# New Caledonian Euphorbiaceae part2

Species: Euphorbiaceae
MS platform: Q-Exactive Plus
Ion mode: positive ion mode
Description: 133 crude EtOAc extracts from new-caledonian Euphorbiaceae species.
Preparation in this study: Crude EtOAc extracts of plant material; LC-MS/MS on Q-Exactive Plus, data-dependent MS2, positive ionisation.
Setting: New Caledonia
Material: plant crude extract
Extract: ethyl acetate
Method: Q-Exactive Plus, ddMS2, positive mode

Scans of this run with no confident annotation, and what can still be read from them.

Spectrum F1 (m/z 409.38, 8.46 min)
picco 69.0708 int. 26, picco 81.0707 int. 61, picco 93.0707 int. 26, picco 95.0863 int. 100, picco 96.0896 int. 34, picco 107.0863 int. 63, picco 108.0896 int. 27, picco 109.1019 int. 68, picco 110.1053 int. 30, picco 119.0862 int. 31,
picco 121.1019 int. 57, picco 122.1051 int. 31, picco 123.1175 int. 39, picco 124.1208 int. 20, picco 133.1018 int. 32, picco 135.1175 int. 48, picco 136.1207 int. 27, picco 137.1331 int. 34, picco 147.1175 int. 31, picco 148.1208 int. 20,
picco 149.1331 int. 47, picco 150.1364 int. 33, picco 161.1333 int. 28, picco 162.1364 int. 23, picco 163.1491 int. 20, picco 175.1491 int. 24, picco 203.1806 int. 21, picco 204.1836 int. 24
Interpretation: Fragments with one fitting formula: 161.1333 C12H17+, 149.1331 C11H17+, 147.1175 C11H15+, 137.1331 C10H17+, 135.1175 C10H15+, 133.1018 C10H13+, 123.1175 C9H15+, 121.1019 C9H13+, 119.0862 C9H11+, 109.1019 C8H13+, 107.0863 C8H11+, 95.0863 C7H11+, 93.0707 C7H9+. No formula scored well. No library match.

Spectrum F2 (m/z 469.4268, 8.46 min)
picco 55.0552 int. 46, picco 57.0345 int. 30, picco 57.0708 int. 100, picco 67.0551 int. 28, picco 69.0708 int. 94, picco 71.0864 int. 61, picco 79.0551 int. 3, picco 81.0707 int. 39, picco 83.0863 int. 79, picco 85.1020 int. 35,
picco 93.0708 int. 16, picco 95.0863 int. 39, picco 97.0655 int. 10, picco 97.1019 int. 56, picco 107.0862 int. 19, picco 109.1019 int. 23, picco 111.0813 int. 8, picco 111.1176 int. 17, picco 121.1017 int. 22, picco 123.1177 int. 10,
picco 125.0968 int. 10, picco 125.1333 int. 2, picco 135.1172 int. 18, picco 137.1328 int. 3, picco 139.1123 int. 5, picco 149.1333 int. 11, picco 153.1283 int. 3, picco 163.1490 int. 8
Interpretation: Fragments with one fitting formula: 163.1490 C12H19+, 149.1333 C11H17+, 139.1123 C9H15O+, 135.1172 C10H15+, 125.0968 C8H13O+, 123.1177 C9H15+, 121.1017 C9H13+, 111.1176 C8H15+, 111.0813 C7H11O+, 109.1019 C8H13+, 107.0862 C8H11+, 97.1019 C7H13+, 97.0655 C6H9O+, 95.0863 C7H11+, 85.1020 C6H13+, 83.0863 C6H11+, 81.0707 C6H9+. No formula scored well. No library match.

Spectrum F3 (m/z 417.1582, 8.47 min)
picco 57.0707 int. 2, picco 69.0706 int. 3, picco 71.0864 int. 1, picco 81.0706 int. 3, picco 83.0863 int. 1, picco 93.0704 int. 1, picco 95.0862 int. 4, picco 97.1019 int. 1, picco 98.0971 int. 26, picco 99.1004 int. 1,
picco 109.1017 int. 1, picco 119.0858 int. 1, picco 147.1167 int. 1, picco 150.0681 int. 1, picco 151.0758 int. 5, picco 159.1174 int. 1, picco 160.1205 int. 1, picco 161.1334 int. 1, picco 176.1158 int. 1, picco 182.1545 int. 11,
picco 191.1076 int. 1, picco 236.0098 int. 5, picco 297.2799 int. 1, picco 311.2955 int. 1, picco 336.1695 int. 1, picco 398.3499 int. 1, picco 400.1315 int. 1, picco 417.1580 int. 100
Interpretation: Fragments with one fitting formula: 151.0758 C9H11O2+, 98.0971 C6H12N+, 95.0862 C7H11+, 81.0706 C6H9+, 69.0706 C5H9+. No formula scored well. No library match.

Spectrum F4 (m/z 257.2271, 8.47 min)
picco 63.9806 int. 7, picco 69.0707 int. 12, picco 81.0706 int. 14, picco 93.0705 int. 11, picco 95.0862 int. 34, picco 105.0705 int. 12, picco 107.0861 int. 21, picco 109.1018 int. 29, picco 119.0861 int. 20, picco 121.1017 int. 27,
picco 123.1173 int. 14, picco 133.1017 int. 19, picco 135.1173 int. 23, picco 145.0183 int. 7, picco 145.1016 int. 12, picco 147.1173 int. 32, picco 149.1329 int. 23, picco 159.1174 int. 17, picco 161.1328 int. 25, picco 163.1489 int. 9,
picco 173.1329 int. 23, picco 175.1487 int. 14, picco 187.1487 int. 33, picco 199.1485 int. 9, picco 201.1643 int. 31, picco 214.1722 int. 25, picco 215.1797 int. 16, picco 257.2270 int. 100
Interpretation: Fragments with one fitting formula: 173.1329 C13H17+, 163.1489 C12H19+, 161.1328 C12H17+, 159.1174 C12H15+, 149.1329 C11H17+, 147.1173 C11H15+, 145.1016 C11H13+, 135.1173 C10H15+, 133.1017 C10H13+, 123.1173 C9H15+, 121.1017 C9H13+, 119.0861 C9H11+, 109.1018 C8H13+, 107.0861 C8H11+, 105.0705 C8H9+, 95.0862 C7H11+, 93.0705 C7H9+, 81.0706 C6H9+. No formula scored well. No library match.

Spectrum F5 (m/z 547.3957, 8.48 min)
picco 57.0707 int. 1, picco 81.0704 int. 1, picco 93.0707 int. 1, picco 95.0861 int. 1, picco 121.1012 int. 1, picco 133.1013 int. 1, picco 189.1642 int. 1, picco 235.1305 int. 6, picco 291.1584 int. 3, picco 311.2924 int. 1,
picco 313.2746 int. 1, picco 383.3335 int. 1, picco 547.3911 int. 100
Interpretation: Fragments with one fitting formula: 133.1013 C10H13+, 121.1012 C9H13+, 95.0861 C7H11+, 93.0707 C7H9+, 81.0704 C6H9+. No formula scored well. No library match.

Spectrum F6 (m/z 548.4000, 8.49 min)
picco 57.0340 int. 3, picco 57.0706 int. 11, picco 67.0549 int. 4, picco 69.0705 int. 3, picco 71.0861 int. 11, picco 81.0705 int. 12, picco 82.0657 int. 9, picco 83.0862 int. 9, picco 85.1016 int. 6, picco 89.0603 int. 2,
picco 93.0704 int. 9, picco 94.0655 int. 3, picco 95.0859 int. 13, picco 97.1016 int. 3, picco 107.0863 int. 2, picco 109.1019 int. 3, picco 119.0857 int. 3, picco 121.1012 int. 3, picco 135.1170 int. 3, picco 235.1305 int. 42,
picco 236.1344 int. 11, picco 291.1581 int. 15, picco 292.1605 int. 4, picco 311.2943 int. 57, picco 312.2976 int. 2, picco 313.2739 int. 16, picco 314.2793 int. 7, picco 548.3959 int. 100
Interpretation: Fragments with one fitting formula: 109.1019 C8H13+, 95.0859 C7H11+, 94.0655 C6H8N+, 93.0704 C7H9+, 85.1016 C6H13+, 83.0862 C6H11+, 82.0657 C5H8N+, 81.0705 C6H9+, 71.0861 C5H11+, 69.0705 C5H9+, 67.0549 C5H7+, 57.0706 C4H9+. No formula scored well. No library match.

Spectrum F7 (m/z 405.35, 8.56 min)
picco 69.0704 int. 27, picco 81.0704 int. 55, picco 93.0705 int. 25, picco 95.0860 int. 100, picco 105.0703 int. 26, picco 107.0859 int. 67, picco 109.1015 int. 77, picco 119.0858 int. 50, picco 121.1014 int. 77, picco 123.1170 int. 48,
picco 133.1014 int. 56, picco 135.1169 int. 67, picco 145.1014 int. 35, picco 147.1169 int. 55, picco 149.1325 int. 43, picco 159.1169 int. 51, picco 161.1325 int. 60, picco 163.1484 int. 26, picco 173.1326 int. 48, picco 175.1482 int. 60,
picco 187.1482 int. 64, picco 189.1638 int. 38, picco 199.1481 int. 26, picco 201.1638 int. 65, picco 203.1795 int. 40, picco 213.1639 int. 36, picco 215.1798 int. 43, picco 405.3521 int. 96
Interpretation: Fragments with one fitting formula: 173.1326 C13H17+, 163.1484 C12H19+, 161.1325 C12H17+, 159.1169 C12H15+, 149.1325 C11H17+, 147.1169 C11H15+, 145.1014 C11H13+, 135.1169 C10H15+, 133.1014 C10H13+, 123.1170 C9H15+, 121.1014 C9H13+, 119.0858 C9H11+, 109.1015 C8H13+, 107.0859 C8H11+, 105.0703 C8H9+, 95.0860 C7H11+, 93.0705 C7H9+, 81.0704 C6H9+, 69.0704 C5H9+. No formula scored well. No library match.

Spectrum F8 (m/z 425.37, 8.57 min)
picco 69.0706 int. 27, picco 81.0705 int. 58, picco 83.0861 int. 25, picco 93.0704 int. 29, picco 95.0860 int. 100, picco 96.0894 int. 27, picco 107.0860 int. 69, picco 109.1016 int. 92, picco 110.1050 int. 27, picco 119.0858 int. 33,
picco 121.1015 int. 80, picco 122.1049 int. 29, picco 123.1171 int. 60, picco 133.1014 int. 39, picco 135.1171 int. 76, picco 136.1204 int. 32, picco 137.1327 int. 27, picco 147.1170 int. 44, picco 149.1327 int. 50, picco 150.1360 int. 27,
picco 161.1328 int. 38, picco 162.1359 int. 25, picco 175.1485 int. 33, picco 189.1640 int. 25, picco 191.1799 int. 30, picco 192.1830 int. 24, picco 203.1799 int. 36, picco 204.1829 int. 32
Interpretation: Fragments with one fitting formula: 161.1328 C12H17+, 149.1327 C11H17+, 147.1170 C11H15+, 137.1327 C10H17+, 135.1171 C10H15+, 133.1014 C10H13+, 123.1171 C9H15+, 121.1015 C9H13+, 119.0858 C9H11+, 109.1016 C8H13+, 107.0860 C8H11+, 95.0860 C7H11+, 93.0704 C7H9+, 83.0861 C6H11+, 81.0705 C6H9+, 69.0706 C5H9+. No formula scored well. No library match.

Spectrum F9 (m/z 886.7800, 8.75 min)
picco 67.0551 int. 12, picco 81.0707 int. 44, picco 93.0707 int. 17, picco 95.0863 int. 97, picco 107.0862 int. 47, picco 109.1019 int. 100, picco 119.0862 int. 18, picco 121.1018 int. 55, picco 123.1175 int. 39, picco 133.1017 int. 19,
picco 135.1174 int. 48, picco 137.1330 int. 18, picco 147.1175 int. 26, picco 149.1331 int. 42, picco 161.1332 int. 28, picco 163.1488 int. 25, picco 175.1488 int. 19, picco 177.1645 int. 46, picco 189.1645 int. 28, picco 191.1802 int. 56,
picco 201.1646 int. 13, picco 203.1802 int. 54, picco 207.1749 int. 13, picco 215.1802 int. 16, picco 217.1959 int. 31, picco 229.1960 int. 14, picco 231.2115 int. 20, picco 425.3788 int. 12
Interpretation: Fragments with one fitting formula: 163.1488 C12H19+, 161.1332 C12H17+, 149.1331 C11H17+, 147.1175 C11H15+, 137.1330 C10H17+, 135.1174 C10H15+, 133.1017 C10H13+, 123.1175 C9H15+, 121.1018 C9H13+, 119.0862 C9H11+, 109.1019 C8H13+, 107.0862 C8H11+, 95.0863 C7H11+, 93.0707 C7H9+. No formula scored well. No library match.

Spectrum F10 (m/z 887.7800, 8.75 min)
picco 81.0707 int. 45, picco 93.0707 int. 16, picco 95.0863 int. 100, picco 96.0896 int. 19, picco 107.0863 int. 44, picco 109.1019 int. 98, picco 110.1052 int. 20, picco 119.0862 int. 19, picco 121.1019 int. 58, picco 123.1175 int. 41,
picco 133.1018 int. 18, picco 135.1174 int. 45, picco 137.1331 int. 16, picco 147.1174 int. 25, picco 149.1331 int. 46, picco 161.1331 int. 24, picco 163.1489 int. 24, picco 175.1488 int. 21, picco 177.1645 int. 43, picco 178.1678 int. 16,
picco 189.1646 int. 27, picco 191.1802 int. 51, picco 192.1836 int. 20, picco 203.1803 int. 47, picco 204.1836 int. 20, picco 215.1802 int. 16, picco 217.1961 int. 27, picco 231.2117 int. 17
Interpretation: Fragments with one fitting formula: 163.1489 C12H19+, 161.1331 C12H17+, 149.1331 C11H17+, 147.1174 C11H15+, 137.1331 C10H17+, 135.1174 C10H15+, 133.1018 C10H13+, 123.1175 C9H15+, 121.1019 C9H13+, 119.0862 C9H11+, 109.1019 C8H13+, 107.0863 C8H11+, 95.0863 C7H11+, 93.0707 C7H9+. No formula scored well. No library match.

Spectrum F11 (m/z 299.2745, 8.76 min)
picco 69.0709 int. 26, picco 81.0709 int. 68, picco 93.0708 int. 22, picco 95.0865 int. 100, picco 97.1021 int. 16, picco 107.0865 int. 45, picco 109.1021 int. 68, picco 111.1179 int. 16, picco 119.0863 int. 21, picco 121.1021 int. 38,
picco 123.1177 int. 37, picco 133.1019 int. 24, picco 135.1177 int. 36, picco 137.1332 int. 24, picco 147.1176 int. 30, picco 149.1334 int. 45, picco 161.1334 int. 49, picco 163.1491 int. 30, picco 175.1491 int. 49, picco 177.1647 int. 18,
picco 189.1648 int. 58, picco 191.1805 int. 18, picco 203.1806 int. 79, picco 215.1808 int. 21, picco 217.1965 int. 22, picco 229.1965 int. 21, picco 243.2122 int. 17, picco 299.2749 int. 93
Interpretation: Fragments with one fitting formula: 163.1491 C12H19+, 161.1334 C12H17+, 149.1334 C11H17+, 147.1176 C11H15+, 137.1332 C10H17+, 135.1177 C10H15+, 133.1019 C10H13+, 123.1177 C9H15+, 121.1021 C9H13+, 119.0863 C9H11+. No formula scored well. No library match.

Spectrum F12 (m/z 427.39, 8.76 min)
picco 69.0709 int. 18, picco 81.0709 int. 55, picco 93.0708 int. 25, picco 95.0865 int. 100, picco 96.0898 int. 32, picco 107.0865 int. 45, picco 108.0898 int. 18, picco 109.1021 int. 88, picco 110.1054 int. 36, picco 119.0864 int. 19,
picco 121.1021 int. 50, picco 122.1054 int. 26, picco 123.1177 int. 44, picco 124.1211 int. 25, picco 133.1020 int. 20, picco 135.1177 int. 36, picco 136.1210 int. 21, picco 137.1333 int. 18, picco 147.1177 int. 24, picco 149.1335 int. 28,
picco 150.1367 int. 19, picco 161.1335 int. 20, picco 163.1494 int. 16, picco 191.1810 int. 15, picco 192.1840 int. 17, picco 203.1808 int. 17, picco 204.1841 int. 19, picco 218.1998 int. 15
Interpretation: Fragments with one fitting formula: 147.1177 C11H15+, 137.1333 C10H17+, 135.1177 C10H15+, 133.1020 C10H13+, 123.1177 C9H15+, 121.1021 C9H13+. No formula scored well. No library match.

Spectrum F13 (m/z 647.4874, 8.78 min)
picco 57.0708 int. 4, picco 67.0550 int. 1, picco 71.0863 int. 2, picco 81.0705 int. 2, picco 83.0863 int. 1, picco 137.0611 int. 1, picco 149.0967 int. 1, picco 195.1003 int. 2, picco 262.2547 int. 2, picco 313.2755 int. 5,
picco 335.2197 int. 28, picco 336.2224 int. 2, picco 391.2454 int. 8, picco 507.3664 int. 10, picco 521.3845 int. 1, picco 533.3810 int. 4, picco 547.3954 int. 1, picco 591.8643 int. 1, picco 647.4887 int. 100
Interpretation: Fragments with one fitting formula: 81.0705 C6H9+, 71.0863 C5H11+. No formula scored well. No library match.

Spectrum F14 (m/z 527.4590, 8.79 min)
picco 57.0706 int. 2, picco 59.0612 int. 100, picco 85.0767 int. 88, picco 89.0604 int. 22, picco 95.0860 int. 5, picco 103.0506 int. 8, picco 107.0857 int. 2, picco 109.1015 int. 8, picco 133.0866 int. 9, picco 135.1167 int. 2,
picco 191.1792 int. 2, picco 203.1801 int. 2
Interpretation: Fragments with one fitting formula: 133.0866 C6H13O3+, 109.1015 C8H13+, 103.0506 C3H7N2O2+, 95.0860 C7H11+, 89.0604 C4H9O2+, 85.0767 C4H9N2+. Possible markers: 89.0604 (polyethylene glycol unit). No formula scored well. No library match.

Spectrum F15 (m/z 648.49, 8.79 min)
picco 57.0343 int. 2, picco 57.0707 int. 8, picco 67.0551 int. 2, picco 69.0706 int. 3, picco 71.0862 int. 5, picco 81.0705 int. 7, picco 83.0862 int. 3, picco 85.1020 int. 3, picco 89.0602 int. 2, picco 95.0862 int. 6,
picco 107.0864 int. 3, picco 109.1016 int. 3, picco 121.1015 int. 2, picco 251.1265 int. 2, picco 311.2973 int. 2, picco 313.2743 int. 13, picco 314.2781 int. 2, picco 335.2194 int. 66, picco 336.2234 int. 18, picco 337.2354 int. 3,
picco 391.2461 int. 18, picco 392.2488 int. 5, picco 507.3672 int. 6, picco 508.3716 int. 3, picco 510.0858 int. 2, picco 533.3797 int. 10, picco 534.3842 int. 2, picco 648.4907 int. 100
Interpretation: Ion C37H68NaO7+, likely [M+Na]+ of C37H68O7; structure open. Likely class: Glycerolipids. The selected precursor is its M+1 isotope peak. (p = 0.74)

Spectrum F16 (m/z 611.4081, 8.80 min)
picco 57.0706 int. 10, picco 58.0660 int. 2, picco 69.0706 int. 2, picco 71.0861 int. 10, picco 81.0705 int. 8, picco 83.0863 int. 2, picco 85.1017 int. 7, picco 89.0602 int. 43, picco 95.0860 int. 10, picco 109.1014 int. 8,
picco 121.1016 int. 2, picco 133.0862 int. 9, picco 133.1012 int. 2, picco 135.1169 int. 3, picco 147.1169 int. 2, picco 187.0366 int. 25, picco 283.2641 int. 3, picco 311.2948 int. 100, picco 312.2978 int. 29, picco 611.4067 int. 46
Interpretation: Fragments with one fitting formula: 133.0862 C6H13O3+, 109.1014 C8H13+, 95.0860 C7H11+, 89.0602 C4H9O2+, 85.1017 C6H13+, 81.0705 C6H9+, 71.0861 C5H11+, 57.0706 C4H9+. Possible markers: 89.0602 (polyethylene glycol unit). No formula scored well. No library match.

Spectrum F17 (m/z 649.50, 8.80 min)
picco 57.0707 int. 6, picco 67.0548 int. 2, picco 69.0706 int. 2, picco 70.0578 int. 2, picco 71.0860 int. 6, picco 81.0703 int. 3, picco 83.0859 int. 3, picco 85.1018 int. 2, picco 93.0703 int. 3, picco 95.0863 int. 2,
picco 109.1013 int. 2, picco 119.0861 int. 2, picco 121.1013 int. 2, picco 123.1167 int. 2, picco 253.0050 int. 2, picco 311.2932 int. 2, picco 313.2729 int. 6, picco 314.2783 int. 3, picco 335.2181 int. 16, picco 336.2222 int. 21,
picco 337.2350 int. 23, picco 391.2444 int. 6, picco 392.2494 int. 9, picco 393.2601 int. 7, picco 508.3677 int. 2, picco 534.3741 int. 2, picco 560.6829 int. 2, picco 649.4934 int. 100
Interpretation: Fragments with one fitting formula: 123.1167 C9H15+, 121.1013 C9H13+, 119.0861 C9H11+, 109.1013 C8H13+, 95.0863 C7H11+, 93.0703 C7H9+, 85.1018 C6H13+, 83.0859 C6H11+, 81.0703 C6H9+, 71.0860 C5H11+, 69.0706 C5H9+, 67.0548 C5H7+. No formula scored well. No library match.

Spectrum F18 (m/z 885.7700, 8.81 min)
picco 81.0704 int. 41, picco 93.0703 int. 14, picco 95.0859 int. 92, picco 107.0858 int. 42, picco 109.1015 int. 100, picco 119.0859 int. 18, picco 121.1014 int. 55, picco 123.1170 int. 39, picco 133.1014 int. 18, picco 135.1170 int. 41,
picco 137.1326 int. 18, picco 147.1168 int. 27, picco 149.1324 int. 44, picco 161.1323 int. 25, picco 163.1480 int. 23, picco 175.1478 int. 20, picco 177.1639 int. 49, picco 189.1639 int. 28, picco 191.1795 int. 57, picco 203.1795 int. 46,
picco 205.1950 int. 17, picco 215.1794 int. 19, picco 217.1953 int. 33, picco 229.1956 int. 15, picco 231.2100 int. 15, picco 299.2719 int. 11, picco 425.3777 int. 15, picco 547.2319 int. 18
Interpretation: Fragments with one fitting formula: 163.1480 C12H19+, 161.1323 C12H17+, 149.1324 C11H17+, 147.1168 C11H15+, 137.1326 C10H17+, 135.1170 C10H15+, 133.1014 C10H13+, 123.1170 C9H15+, 121.1014 C9H13+, 119.0859 C9H11+, 109.1015 C8H13+, 107.0858 C8H11+, 95.0859 C7H11+, 93.0703 C7H9+, 81.0704 C6H9+. No formula scored well. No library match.

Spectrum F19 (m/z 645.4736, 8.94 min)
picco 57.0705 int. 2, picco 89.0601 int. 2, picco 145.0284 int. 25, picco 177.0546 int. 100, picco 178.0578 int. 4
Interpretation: No formula scored well. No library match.
